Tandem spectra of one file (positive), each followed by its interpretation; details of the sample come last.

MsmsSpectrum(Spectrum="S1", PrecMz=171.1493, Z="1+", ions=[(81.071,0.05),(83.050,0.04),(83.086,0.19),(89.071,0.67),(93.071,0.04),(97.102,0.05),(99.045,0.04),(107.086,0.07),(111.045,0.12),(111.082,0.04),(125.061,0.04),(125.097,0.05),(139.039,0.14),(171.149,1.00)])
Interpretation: Ion C9H19N2O+, likely [M+H]+ of C9H18N2O; structure open. Estimated probability 0.90. Retention time: 0.0 min.
Ranked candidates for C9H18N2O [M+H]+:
  0.25 3-Cyclohexyl-1,1-dimethylurea, CN(C)C(=O)NC1CCCCC1
  0.05 1-Cyclohexyl-3-ethylurea, CCNC(=O)NC1CCCCC1
  0.70 none of these
Assigned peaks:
  171.149 C9H19N2O+ (precursor)
  107.086 C8H11+ loss of CH8N2O
  89.071 C3H9N2O+ loss of C6H10
  83.086 C6H11+ loss of C3H8N2O

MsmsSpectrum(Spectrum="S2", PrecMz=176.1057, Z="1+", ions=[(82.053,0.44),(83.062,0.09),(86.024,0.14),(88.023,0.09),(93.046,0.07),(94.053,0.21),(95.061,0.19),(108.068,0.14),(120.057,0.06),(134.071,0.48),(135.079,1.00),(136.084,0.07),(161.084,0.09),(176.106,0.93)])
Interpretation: Small ions: 134.071 C7H8N3+. Retention time: 0.1 min.

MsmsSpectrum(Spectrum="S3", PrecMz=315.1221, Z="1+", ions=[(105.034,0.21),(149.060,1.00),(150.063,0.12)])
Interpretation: Likely Diethylene glycol dibenzoate, O=C(OCCOCCOC(=O)c1ccccc1)c1ccccc1 or a close isomer (C18H18O5, [M+H]+). Estimated probability 0.89. Retention time: 0.1 min.
Ranked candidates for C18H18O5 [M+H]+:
  0.42 Diethylene glycol dibenzoate, O=C(OCCOCCOC(=O)c1ccccc1)c1ccccc1
  0.58 none of these
Assigned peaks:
  149.060 C9H9O2+
  105.034 C7H5O+

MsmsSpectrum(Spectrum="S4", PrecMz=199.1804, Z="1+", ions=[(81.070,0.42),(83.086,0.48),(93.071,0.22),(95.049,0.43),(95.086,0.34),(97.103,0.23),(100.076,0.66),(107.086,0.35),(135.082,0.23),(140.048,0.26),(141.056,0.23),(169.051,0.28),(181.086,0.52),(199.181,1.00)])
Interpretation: Composition C11H23N2O+; not identified further. This ion alone may not settle the call. Retention time: 0.1 min.

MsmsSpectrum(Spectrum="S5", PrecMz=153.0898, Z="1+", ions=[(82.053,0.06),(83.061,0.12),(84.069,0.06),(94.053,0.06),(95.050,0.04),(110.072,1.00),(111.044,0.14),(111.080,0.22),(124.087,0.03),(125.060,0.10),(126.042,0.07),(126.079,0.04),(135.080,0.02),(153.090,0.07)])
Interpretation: Ion C9H13O2+, likely [M+H]+ of C9H12O2; structure open. Retention time: 0.1 min.

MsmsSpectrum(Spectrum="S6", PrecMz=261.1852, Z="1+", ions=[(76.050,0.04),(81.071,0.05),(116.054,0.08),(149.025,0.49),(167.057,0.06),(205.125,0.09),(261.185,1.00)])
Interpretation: Ion formula probably C17H25O2+. This scan alone may not settle the call. Retention time: 0.1 min.

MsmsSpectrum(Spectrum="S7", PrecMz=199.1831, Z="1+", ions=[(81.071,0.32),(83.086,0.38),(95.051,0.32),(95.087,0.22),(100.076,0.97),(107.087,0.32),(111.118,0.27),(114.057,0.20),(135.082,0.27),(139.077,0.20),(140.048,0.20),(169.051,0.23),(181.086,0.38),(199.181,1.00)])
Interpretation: Small ions: 83.086 C6H11+. Retention time: 0.2 min.

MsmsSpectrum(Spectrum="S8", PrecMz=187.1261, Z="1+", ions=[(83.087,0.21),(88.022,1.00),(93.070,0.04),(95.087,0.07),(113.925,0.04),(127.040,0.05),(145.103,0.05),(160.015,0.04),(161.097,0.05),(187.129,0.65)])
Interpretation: Ranked ion formulas (unconfirmed): C9H19N2S+, score 0.37. Retention time: 0.2 min.

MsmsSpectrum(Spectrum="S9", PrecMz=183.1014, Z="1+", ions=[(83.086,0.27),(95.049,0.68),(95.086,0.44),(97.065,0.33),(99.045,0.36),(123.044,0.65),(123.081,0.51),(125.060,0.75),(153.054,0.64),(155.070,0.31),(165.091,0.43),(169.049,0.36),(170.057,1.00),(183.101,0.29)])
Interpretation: Ion C10H15O3+, likely [M+H]+ of C10H14O3; structure open. Estimated probability 0.85. Retention time: 0.4 min.
Assigned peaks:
  183.101 C10H15O3+ (precursor)
  165.091 C10H13O2+ loss of H2O
  155.070 C8H11O3+ loss of C2H4
  153.054 C8H9O3+ loss of C2H6
  125.060 C7H9O2+ loss of C3H6O
  123.044 C7H7O2+ loss of C3H8O
  99.045 C5H7O2+ loss of C5H8O
  97.065 C6H9O+ loss of C4H6O2
  95.086 C7H11+ loss of C3H4O3
  95.049 C6H7O+ loss of C4H8O2
  83.086 C6H11+

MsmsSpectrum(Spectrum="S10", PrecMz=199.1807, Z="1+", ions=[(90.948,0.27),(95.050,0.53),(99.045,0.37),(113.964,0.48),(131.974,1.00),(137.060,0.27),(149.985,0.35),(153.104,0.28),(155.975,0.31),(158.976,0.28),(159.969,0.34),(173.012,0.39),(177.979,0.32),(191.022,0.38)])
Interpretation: Ion formula probably C11H23N2O+. This ion alone may not settle the call. Some main peaks are unassigned, so the spectrum may be mixed. Retention time: 0.5 min.

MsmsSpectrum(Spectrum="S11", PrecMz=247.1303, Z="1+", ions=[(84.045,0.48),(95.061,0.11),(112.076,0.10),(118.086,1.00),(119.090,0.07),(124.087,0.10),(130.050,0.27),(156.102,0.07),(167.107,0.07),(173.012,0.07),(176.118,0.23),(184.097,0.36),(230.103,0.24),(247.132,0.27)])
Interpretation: Ion formula probably C13H20NaO3+. This ion alone may not settle the call. Some main peaks are unassigned, so the spectrum may be mixed. Retention time: 0.5 min.

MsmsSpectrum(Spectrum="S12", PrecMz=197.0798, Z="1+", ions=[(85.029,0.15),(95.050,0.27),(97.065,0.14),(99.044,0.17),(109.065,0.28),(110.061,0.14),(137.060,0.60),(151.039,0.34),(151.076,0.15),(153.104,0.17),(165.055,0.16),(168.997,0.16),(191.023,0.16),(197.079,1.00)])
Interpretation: Precursor loses CH4O to 165.055, C2H6O to 151.039, C2H4O2 to 137.060. Small ions: 151.076 C9H11O2+, 109.065 C7H9O+, 99.044 C5H7O2+, 97.065 C6H9O+, 95.050 C6H7O+, 85.029 C4H5O2+. Retention time: 0.5 min.

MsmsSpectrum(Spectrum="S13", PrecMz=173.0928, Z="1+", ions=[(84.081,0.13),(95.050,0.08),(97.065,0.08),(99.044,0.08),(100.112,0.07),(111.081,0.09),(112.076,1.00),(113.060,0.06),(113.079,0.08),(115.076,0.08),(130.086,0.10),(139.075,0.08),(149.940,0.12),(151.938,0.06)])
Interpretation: Ion C7H13N2O3+, likely [M+H]+ of C7H12N2O3; structure open. Estimated probability 0.85. Retention time: 0.5 min.
Assigned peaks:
  130.086 C6H12NO2+ loss of HNCO
  115.076 C6H11O2+ loss of CH2N2O
  113.060 C6H9O2+ loss of CH4N2O
  112.076 C6H10NO+ loss of CH3NO2
  99.044 C5H7O2+ loss of C2H6N2O
  97.065 C6H9O+ loss of CH4N2O2
  95.050 C6H7O+ loss of CH6N2O2
  84.081 C5H10N+ loss of C2H3NO3

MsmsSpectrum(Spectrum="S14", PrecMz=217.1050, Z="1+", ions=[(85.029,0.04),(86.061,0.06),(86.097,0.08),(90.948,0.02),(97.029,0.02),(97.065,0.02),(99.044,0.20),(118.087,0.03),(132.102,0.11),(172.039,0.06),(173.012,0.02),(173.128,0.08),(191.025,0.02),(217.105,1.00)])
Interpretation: Small ions: 86.097 C5H12N+, 86.061 C4H8NO+. Retention time: 0.5 min.

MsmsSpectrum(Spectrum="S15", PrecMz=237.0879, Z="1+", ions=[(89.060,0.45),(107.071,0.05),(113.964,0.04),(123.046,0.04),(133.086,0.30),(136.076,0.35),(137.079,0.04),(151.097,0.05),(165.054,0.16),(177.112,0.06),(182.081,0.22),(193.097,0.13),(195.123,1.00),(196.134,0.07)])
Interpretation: Ion formula probably C11H13N2O4+. This scan alone may not settle the call. Estimated probability 0.79. Retention time: 0.5 min.
Assigned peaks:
  193.097 C10H13N2O2+ loss of CO2
  182.081 C9H12NO3+ loss of C2HNO
  165.054 C9H9O3+ loss of C2H4N2O
  136.076 C8H10NO+
  89.060 C4H9O2+

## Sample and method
Listed for the study as a whole: Homo sapiens, environmental samples
Mass spectrometer: Orbitrap (Q-Exactive)
Preparation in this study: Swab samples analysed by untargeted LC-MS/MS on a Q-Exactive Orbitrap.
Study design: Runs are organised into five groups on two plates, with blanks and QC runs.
Material: swab
